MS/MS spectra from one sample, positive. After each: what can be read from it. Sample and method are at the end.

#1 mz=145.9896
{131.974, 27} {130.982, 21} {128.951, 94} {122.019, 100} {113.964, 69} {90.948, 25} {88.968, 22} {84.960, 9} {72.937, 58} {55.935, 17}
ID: Likely inorganic or metal-containing ion. Confidence 0.80. RT 18 s.

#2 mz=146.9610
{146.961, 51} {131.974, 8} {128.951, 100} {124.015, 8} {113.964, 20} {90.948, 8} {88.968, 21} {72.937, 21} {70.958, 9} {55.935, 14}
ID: Likely inorganic or metal-containing ion. Confidence 0.80. RT 19 s.

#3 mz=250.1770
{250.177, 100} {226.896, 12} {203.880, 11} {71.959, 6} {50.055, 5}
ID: The ion is C13H25NNaO2+. This ion alone may not settle the call. RT 491 s.

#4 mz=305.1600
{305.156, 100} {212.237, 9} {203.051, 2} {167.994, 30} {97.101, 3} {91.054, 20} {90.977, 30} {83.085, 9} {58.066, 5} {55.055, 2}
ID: Not annotated. RT 706 s.

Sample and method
Mass spectrometer: Q Exactive
Study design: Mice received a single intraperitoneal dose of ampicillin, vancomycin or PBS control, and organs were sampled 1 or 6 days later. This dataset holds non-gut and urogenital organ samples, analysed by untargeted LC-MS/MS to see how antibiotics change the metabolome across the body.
Sample: run type: blank
Study: ABX 3D Mouse Plates 22-28
Keywords: 3DMouse
